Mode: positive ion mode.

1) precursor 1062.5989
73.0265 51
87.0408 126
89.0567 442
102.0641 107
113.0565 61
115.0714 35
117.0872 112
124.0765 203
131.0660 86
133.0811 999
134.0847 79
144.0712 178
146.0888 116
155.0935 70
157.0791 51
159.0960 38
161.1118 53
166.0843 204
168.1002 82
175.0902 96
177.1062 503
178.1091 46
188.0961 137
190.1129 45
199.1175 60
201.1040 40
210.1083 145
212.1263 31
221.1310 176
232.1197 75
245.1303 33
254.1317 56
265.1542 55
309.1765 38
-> Small ions: 102.0641 C3H8N3O+, 73.0265 C3H5O2+. No formula scored well. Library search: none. Retention time: 5.6 min.

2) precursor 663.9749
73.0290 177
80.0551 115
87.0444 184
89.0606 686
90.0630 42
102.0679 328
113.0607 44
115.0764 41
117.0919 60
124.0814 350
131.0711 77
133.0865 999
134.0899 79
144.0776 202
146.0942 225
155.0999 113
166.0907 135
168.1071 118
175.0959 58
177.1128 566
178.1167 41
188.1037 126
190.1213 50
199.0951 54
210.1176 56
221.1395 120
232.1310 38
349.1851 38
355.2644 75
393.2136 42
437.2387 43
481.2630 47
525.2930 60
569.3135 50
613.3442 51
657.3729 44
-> Small ions: 89.0606 C4H9O2+, 87.0444 C4H7O2+, 73.0290 C3H5O2+. Possible markers: 89.0606 (polyethylene glycol unit). No formula scored well. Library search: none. Retention time: 5.7 min.

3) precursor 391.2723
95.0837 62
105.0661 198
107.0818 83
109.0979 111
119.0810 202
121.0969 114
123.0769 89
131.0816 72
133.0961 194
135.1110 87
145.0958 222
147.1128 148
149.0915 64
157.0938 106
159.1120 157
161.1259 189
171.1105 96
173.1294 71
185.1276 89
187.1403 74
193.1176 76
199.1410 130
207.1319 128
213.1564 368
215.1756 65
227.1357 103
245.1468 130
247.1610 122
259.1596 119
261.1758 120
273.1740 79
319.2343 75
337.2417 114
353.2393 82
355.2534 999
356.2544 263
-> Losses from the precursor: 2 H2O to 355.2534, 3 H2O to 337.2417. Small ions: 135.1110 C5H15N2O2+. No formula scored well. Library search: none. Retention time: 5.8 min.

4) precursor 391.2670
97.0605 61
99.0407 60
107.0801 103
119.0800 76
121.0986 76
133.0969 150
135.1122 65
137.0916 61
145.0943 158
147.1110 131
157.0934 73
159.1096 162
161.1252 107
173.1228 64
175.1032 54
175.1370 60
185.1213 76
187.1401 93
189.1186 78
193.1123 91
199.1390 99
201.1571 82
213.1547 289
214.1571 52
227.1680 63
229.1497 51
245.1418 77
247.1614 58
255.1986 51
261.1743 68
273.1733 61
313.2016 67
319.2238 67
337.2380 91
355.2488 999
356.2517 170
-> Small ions: 147.1110 C6H15N2O2+, 119.0800 C4H11N2O2+. No formula scored well. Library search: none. Retention time: 5.8 min.

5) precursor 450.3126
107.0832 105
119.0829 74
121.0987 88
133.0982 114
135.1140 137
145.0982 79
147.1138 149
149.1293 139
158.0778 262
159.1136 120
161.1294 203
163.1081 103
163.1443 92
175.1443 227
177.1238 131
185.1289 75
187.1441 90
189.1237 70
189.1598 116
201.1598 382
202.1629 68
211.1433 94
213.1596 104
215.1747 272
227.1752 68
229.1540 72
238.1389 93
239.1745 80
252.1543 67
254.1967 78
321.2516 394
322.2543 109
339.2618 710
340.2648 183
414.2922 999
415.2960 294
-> Losses from the precursor: 2 H2O to 414.2922. No formula scored well. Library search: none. Retention time: 5.8 min.

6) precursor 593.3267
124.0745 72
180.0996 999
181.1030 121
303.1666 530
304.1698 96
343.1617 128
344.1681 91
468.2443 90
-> Tentatively Urobilinogen, CCC1=C(C)C(Cc2[nH]c(Cc3[nH]c(CC4NC(=O)C(C)=C4CC)c(C)c3CCC(=O)O)c(CCC(=O)O)c2C)NC1=O (C33H44N4O6, [M+H]+). Likely class: Tetrapyrroles and derivatives. A better scan would help confirm this. Retention time: 5.8 min.
Annotated peaks: 468.2443 C26H34N3O5+; 124.0745 C7H10NO+
Candidates for C33H44N4O6 [M+H]+, with the chance of each: Urobilinogen, CCC1=C(C)C(Cc2[nH]c(Cc3[nH]c(CC4NC(=O)C(C)=C4CC)c(C)c3CCC(=O)O)c(CCC(=O)O)c2C)NC1=O 0.56; CCC1=C(C)C(Cc2[nH]c(Cc3[nH]c(CC4NC(=O)C(CC)=C4C)c(C)c3CCC(=O)O)c(CCC(=O)O)c2C)NC1=O 0.05; something else 0.39

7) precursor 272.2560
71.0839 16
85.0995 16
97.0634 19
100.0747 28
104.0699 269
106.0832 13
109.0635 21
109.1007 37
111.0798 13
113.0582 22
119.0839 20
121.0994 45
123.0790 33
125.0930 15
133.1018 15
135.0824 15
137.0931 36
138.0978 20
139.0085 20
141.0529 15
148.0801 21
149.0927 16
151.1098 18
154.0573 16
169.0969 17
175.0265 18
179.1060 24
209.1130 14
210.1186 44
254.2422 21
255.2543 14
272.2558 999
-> Ion C16H34NO2+, likely [M+H]+ of C16H33NO2; structure open. Retention time: 5.9 min.
Annotated peaks: 272.2558 precursor; 133.1018 C10H13+; 123.0790 C8H11O+; 121.0994 C9H13+; 119.0839 C9H11+; 113.0582 C6H9O2+; 111.0798 C7H11O+; 109.1007 C8H13+; 109.0635 C7H9O+; 104.0699 C4H10NO2+; 100.0747 C5H10NO+; 97.0634 C6H9O+; 85.0995 C6H13+; 71.0839 C5H11+
Candidates, with the chance of each: 2-(Dodecyldimethylammonio)acetate, CCCCCCCCCCCC[N+](C)(C)CC(=O)[O-] as [M+H]+ 0.47; Dodecyl methacrylate, C=C(C)C(=O)OCCCCCCCCCCCC as [M+NH4]+ 0.04; something else 0.49

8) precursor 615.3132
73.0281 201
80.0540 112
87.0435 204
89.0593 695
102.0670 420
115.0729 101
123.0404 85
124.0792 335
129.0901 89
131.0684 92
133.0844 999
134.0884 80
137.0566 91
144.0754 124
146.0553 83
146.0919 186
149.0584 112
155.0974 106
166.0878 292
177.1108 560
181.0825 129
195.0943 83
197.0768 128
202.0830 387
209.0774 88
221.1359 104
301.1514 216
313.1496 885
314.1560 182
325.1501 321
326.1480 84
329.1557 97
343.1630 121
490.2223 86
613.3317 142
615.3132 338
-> Tentatively Urobilinogen, CCC1=C(C)C(Cc2[nH]c(Cc3[nH]c(CC4NC(=O)C(C)=C4CC)c(C)c3CCC(=O)O)c(CCC(=O)O)c2C)NC1=O (C33H44N4O6, [M+Na]+). Likely class: Tetrapyrroles and derivatives. Retention time: 5.9 min.
Annotated peaks: 615.3132 precursor; 146.0553 C4H8N3O3+; 129.0901 C7H13O2+; 87.0435 C4H7O2+; 73.0281 C3H5O2+
Candidates for C33H44N4O6 [M+Na]+, with the chance of each: Urobilinogen, CCC1=C(C)C(Cc2[nH]c(Cc3[nH]c(CC4NC(=O)C(C)=C4CC)c(C)c3CCC(=O)O)c(CCC(=O)O)c2C)NC1=O 0.52; CCC1=C(C)C(Cc2[nH]c(Cc3[nH]c(CC4NC(=O)C(CC)=C4C)c(C)c3CCC(=O)O)c(CCC(=O)O)c2C)NC1=O 0.10; something else 0.38

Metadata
Organism: Homo sapiens
Acquired on: maXis
Extract: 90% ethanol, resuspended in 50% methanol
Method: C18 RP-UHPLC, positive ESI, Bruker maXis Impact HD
Material: feces (swab extract)
Study: feeding study
Keywords: human, fecal, swab wash test
